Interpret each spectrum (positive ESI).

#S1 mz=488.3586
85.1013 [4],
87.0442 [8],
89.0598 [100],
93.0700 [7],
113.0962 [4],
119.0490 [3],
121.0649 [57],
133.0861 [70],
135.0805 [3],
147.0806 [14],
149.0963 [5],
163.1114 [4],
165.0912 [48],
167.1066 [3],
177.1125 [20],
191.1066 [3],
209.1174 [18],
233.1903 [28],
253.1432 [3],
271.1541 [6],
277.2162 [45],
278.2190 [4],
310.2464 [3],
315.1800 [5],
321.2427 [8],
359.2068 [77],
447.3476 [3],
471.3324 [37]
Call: [M+NH4]+ of C26H46O7, probably CC(C)(C)CC(C)(C)c1ccc(OCCOCCOCCOCCOCCOCCO)cc1. Likely class: Benzene and substituted derivatives. Elutes at 10.4 min.
Assigned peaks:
471.3324 C26H47O7+ (NH3 lost)
359.2068 C18H31O7+ (piece *c1ccc(OCCOCCOCCOCCOCCOCCO)cc1)
315.1800 C16H27O6+
271.1541 C14H23O5+
233.1903 C16H25O+ (piece *CCOc1ccc(C(C)(C)CC(C)(C)C)cc1)
209.1174 C12H17O3+
165.0912 C10H13O2+
149.0963 C10H13O+
147.0806 C10H11O+
121.0649 C8H9O+
113.0962 C7H13O+
93.0700 C7H9+
87.0442 C4H7O2+
85.1013 C6H13+
Possible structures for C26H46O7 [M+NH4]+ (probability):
0.78 CC(C)(C)CC(C)(C)c1ccc(OCCOCCOCCOCCOCCOCCO)cc1
0.22 something else

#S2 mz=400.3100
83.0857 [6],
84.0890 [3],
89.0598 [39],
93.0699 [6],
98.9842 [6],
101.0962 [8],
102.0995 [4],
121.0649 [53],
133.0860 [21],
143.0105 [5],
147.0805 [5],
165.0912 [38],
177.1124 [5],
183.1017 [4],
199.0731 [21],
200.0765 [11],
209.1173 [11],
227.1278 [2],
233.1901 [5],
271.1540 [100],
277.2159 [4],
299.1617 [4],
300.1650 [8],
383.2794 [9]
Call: Low-mass fragments fit 165.0912 C10H13O2+, 133.0860 C6H13O3+, 121.0649 C8H9O+, 101.0962 C6H13O+, 93.0699 C7H9+, 89.0598 C4H9O2+, 83.0857 C6H11+. Possible markers: 133.0860 (polyethylene glycol unit), 89.0598 (polyethylene glycol unit). Elutes at 10.4 min.

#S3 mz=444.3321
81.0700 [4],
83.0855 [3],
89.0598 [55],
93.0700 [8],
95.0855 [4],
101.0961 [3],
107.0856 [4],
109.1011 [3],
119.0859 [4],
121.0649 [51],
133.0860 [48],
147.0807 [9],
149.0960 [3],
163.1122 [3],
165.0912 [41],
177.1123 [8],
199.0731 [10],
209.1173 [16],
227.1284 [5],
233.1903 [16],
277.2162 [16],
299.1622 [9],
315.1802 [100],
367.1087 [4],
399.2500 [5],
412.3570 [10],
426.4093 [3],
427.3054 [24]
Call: [M+NH4]+ of C24H42O6; a weak lead is CC(C)(C)CC(C)(C)c1ccc(OCCOCCOCCOCCOCCO)cc1 or something close to it. Likely class: Benzene and substituted derivatives. Elutes at 10.4 min.
Assigned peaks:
427.3054 C24H43O6+ (NH3 lost)
315.1802 C16H27O6+
233.1903 C16H25O+
227.1284 C12H19O4+
209.1173 C12H17O3+
165.0912 C10H13O2+
147.0807 C10H11O+
121.0649 C8H9O+
107.0856 C8H11+
95.0855 C7H11+
93.0700 C7H9+
81.0700 C6H9+
Possible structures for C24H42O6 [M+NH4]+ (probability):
0.35 CC(C)(C)CC(C)(C)c1ccc(OCCOCCOCCOCCOCCO)cc1
0.65 something else

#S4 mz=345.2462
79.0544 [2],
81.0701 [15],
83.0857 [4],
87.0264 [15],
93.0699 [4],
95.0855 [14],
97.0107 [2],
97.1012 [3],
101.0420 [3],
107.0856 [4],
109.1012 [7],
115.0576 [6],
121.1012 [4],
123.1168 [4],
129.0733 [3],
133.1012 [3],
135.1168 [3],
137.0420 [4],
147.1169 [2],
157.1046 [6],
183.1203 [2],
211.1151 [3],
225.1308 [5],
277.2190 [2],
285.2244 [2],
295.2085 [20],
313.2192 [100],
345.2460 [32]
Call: Mass differences fit CH4O to 313.2192. Low-mass fragments fit 109.1012 C8H13+, 95.0855 C7H11+, 81.0701 C6H9+. Formula candidates: C19H37O3S+, score 0.46. Elutes at 10.5 min.

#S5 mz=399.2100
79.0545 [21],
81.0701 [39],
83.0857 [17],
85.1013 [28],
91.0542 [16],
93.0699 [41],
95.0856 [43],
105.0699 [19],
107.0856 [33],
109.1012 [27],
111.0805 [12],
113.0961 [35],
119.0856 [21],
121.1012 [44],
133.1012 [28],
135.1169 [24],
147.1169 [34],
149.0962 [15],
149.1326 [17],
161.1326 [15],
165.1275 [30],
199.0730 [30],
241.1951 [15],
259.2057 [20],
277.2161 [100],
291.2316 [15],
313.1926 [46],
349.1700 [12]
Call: Low-mass fragments fit 165.1275 C11H17O+, 161.1326 C12H17+, 149.1326 C11H17+, 149.0962 C10H13O+, 147.1169 C11H15+, 135.1169 C10H15+, 133.1012 C10H13+, 121.1012 C9H13+, 119.0856 C9H11+, 113.0961 C7H13O+, 111.0805 C7H11O+, 109.1012 C8H13+, 107.0856 C8H11+, 105.0699 C8H9+, 95.0856 C7H11+, 93.0699 C7H9+, 91.0542 C7H7+, 85.1013 C6H13+, 83.0857 C6H11+, 81.0701 C6H9+, 79.0545 C6H7+. Possible markers: 91.0542 (benzyl or tropylium). Elutes at 10.5 min.

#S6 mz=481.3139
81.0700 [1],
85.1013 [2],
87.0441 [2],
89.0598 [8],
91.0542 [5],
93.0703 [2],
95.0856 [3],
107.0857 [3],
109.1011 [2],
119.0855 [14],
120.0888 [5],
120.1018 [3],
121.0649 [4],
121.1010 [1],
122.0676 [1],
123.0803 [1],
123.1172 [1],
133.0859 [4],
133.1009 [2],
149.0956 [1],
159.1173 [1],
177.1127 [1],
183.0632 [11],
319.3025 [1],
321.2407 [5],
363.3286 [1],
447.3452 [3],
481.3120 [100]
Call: Ion formula probably C25H46NaO7+. The call may need more than this one scan. Elutes at 10.5 min.
Assigned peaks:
481.3120 C25H46NaO7+ precursor
321.2407 C18H34NaO3+
183.0632 C7H12NaO4+
159.1173 C12H15+
149.0956 C10H13O+
133.1009 C10H13+
123.1172 C9H15+
123.0803 C8H11O+
121.1010 C9H13+
121.0649 C8H9O+
119.0855 C9H11+
109.1011 C8H13+
107.0857 C8H11+
95.0856 C7H11+
93.0703 C7H9+
91.0542 C7H7+
87.0441 C4H7O2+
85.1013 C6H13+
81.0700 C6H9+

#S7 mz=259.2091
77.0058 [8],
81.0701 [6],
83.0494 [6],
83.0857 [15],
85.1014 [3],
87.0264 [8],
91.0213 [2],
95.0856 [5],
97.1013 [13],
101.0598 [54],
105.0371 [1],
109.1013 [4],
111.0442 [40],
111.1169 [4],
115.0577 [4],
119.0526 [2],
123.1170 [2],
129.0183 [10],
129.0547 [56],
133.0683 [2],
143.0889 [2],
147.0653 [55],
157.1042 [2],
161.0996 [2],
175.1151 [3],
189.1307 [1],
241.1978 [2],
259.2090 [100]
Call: Ion formula C15H31OS+; adduct and structure open. This scan alone may not settle the call. Some main peaks are unassigned, so the spectrum may be mixed. Elutes at 10.6 min.

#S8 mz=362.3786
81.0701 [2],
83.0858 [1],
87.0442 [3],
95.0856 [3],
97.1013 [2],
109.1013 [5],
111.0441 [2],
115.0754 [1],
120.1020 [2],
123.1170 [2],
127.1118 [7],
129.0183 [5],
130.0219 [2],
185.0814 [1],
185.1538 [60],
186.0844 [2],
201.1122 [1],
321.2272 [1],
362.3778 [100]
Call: Ion formula probably C25H48N+. This scan alone may not settle the call. Elutes at 10.6 min.

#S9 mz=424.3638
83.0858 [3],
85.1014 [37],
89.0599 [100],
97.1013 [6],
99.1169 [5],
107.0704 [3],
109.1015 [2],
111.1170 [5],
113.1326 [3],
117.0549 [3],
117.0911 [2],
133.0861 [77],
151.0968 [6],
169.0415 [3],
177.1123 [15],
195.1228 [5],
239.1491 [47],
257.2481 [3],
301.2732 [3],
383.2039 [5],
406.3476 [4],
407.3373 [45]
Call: Likely Laureth-5, CCCCCCCCCCCCOCCOCCOCCOCCOCCO or a close isomer (C22H46O6, [M+NH4]+). Elutes at 10.6 min.
Assigned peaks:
407.3373 C22H47O6+ (NH3 lost)
239.1491 C10H23O6+
195.1228 C8H19O5+
151.0968 C6H15O4+
111.1170 C8H15+
99.1169 C7H15+
97.1013 C7H13+
85.1014 C6H13+
Possible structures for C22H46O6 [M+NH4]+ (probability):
0.82 Laureth-5, CCCCCCCCCCCCOCCOCCOCCOCCOCCO
0.18 something else

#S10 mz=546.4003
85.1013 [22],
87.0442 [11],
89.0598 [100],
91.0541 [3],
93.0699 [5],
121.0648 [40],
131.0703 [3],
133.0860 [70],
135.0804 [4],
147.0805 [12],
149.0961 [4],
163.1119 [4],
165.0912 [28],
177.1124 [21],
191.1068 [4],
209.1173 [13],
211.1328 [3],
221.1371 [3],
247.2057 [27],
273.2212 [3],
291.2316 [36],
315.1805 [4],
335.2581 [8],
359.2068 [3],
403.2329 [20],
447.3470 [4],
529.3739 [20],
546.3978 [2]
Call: [M+NH4]+ of C29H52O8; a weak lead is CCCCCCCCCc1ccc(OCCOCCOCCOCCOCCOCCOCCO)cc1 or something close to it. Elutes at 10.7 min.
Assigned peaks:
546.3978 C29H56NO8+ precursor
529.3739 C29H53O8+ (NH3 lost)
447.3470 C28H47O4+ (CH9NO4 lost)
403.2329 C20H35O8+
291.2316 C19H31O2+
247.2057 C17H27O+
209.1173 C12H17O3+
165.0912 C10H13O2+
163.1119 C11H15O+
149.0961 C10H13O+
147.0805 C10H11O+
121.0648 C8H9O+
93.0699 C7H9+
87.0442 C4H7O2+
85.1013 C6H13+
Possible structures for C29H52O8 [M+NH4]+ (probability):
0.22 CCCCCCCCCc1ccc(OCCOCCOCCOCCOCCOCCOCCO)cc1
0.18 CCCCCCC(C)(C)c1ccc(OCCOCCOCCOCCOCCOCCOCCO)cc1
0.60 something else

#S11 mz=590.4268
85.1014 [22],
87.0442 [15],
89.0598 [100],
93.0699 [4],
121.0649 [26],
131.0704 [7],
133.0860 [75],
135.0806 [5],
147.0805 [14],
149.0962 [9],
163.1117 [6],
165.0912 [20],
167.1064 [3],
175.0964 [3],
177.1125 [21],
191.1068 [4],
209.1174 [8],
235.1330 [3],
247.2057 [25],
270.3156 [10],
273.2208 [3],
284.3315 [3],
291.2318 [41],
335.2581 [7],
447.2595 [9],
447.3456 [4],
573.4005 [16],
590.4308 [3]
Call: [M+NH4]+ of C31H56O9; a weak lead is CCCCCCCCCc1ccc(OCCOCCOCCOCCOCCOCCOCCOCCO)cc1 or something close to it. Likely class: Phenol ethers. Elutes at 10.7 min.
Assigned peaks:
590.4308 C31H60NO9+ precursor
573.4005 C31H57O9+ (NH3 lost)
447.2595 C22H39O9+
291.2318 C19H31O2+
270.3156 C18H40N+
247.2057 C17H27O+
209.1174 C12H17O3+
165.0912 C10H13O2+
163.1117 C11H15O+
149.0962 C10H13O+
147.0805 C10H11O+
135.0806 C9H11O+
131.0704 C6H11O3+
121.0649 C8H9O+
93.0699 C7H9+
87.0442 C4H7O2+
85.1014 C6H13+
Possible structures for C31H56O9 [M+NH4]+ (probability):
0.30 CCCCCCCCCc1ccc(OCCOCCOCCOCCOCCOCCOCCOCCO)cc1
0.20 CCCCCCC(C)(C)c1ccc(OCCOCCOCCOCCOCCOCCOCCOCCO)cc1
0.50 something else

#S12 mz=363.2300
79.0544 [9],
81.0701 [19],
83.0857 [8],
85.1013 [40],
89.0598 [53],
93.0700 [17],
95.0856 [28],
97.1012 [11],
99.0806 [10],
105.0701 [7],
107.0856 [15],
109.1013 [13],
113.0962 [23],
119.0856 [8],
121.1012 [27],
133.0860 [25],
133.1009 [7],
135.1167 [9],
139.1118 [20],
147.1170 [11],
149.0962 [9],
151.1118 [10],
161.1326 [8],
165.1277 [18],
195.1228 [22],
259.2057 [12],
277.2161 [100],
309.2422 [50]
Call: Low-mass fragments fit 165.1277 C11H17O+, 161.1326 C12H17+, 151.1118 C10H15O+, 149.0962 C10H13O+, 147.1170 C11H15+, 139.1118 C9H15O+, 135.1167 C10H15+, 133.1009 C10H13+, 133.0860 C6H13O3+, 121.1012 C9H13+, 119.0856 C9H11+, 113.0962 C7H13O+, 109.1013 C8H13+, 107.0856 C8H11+, 105.0701 C8H9+, 99.0806 C6H11O+, 97.1012 C7H13+, 95.0856 C7H11+, 93.0700 C7H9+, 89.0598 C4H9O2+, 85.1013 C6H13+, 83.0857 C6H11+, 81.0701 C6H9+, 79.0544 C6H7+. Possible markers: 133.0860 (polyethylene glycol unit), 89.0598 (polyethylene glycol unit). Elutes at 10.7 min.

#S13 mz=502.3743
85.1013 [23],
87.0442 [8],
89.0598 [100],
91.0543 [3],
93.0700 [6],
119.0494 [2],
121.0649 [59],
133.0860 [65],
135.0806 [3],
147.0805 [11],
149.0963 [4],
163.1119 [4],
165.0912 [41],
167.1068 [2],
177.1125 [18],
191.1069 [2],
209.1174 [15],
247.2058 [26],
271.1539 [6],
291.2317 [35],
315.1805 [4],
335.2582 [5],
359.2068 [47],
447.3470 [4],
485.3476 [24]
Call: [M+NH4]+ of C27H48O7; a weak lead is CCCCCCCCCc1ccc(OCCOCCOCCOCCOCCOCCO)cc1 or something close to it. Likely class: Benzene and substituted derivatives. Elutes at 10.7 min.
Assigned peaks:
485.3476 C27H49O7+ (NH3 lost)
359.2068 C18H31O7+
315.1805 C16H27O6+
271.1539 C14H23O5+
247.2058 C17H27O+
209.1174 C12H17O3+
165.0912 C10H13O2+
163.1119 C11H15O+
149.0963 C10H13O+
147.0805 C10H11O+
121.0649 C8H9O+
93.0700 C7H9+
87.0442 C4H7O2+
85.1013 C6H13+
Possible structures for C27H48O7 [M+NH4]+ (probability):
0.21 CCCCCCC(C)(C)c1ccc(OCCOCCOCCOCCOCCOCCO)cc1
0.14 CCCCCCCCCc1ccc(OCCOCCOCCOCCOCCOCCO)cc1
0.65 something else

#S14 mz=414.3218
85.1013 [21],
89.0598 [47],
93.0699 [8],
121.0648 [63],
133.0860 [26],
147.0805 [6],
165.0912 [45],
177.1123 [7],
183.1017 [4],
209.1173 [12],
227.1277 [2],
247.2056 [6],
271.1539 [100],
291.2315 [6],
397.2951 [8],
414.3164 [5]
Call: Likely formula C23H40O5 ([M+NH4]+, ion C23H44NO5+). Elutes at 10.7 min.
Assigned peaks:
397.2951 C23H41O5+ (NH3 lost)
271.1539 C14H23O5+
209.1173 C12H17O3+
183.1017 C10H15O3+
165.0912 C10H13O2+
147.0805 C10H11O+
121.0648 C8H9O+
93.0699 C7H9+
85.1013 C6H13+
Possible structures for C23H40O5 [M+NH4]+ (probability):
0.30 CCCCCCC(C)(C)c1ccc(OCCOCCOCCOCCO)cc1
0.70 something else

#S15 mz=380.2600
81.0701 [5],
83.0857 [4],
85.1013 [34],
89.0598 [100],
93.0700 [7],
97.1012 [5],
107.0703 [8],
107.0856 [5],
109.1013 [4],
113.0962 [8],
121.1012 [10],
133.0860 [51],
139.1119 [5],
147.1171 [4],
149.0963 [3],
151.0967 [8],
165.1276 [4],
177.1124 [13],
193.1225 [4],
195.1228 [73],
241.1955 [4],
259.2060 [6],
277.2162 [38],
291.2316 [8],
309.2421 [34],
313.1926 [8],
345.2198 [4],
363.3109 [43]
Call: Low-mass fragments fit 151.0967 C6H15O4+, 139.1119 C9H15O+, 133.0860 C6H13O3+, 121.1012 C9H13+, 113.0962 C7H13O+, 107.0856 C8H11+, 107.0703 C4H11O3+, 93.0700 C7H9+, 89.0598 C4H9O2+, 85.1013 C6H13+, 81.0701 C6H9+. Possible markers: 133.0860 (polyethylene glycol unit), 89.0598 (polyethylene glycol unit). Elutes at 10.7 min.

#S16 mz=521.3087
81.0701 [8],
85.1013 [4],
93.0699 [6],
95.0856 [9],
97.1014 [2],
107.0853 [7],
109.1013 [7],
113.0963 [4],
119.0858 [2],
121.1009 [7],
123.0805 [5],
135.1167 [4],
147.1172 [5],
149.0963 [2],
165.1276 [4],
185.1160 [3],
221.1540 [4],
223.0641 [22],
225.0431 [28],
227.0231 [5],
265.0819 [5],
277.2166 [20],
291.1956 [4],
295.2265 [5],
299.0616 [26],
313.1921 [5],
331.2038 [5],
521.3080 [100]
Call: Ion formula C27H46NaO8+; adduct and structure open. Another ion of the same compound would help confirm this. Elutes at 10.7 min.
Assigned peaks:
521.3080 C27H46NaO8+ precursor
295.2265 C18H31O3+
291.1956 C18H27O3+
277.2166 C18H29O2+
221.1540 C14H21O2+
165.1276 C11H17O+
149.0963 C10H13O+
147.1172 C11H15+
135.1167 C10H15+
123.0805 C8H11O+
121.1009 C9H13+
119.0858 C9H11+
113.0963 C7H13O+
109.1013 C8H13+
107.0853 C8H11+
97.1014 C7H13+
95.0856 C7H11+
93.0699 C7H9+
85.1013 C6H13+
81.0701 C6H9+

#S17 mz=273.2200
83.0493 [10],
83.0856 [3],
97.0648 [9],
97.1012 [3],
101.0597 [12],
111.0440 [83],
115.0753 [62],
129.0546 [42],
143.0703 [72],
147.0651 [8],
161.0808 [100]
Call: Low-mass fragments fit 97.0648 C6H9O+, 83.0493 C5H7O+. Elutes at 10.8 min.

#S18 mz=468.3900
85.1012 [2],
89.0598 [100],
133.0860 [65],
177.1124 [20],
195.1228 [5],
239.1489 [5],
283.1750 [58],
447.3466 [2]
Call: Likely formula C24H50O7 ([M+NH4]+, ion C24H54NO7+). Elutes at 10.8 min.
Assigned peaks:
283.1750 C12H27O7+
239.1489 C10H23O6+
195.1228 C8H19O5+
Possible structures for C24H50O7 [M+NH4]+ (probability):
0.38 Hexaethylene glycol monododecyl ether, CCCCCCCCCCCCOCCOCCOCCOCCOCCOCCO
0.05 CCCCCCCCCCC(C)OCCOCCOCCOCCOCCOCCO (in silico)
0.57 something else

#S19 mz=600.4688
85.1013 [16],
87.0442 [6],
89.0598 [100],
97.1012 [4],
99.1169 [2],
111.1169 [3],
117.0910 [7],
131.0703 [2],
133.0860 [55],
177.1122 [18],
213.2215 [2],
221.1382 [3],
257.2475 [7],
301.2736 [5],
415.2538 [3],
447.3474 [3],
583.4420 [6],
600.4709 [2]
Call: [M+NH4]+ of C30H62O10; a weak lead is CCCCCCCCCCOCC(C)OCC(C)OCCOCCOCCOCCOCCOCCOCCO or something close to it. Elutes at 10.8 min.
Assigned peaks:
600.4709 C30H66NO10+ precursor
583.4420 C30H63O10+ (NH3 lost)
301.2736 C18H37O3+
257.2475 C16H33O2+
177.1122 C8H17O4+
133.0860 C6H13O3+
117.0910 C6H13O2+
97.1012 C7H13+
89.0598 C4H9O2+
87.0442 C4H7O2+
85.1013 C6H13+
Possible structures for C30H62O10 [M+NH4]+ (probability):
0.50 CCCCCCCCCCOCC(C)OCC(C)OCCOCCOCCOCCOCCOCCOCCO
0.03 Polidocanol, CCCCCCCCCCCCOCCOCCOCCOCCOCCOCCOCCOCCOCCO
0.47 something else

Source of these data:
Source given for the study: environmental samples
Mass spectrometer: Q Exactive
Setting: coral reef, Moorea
Extract: solid-phase extraction (PPL)
Material: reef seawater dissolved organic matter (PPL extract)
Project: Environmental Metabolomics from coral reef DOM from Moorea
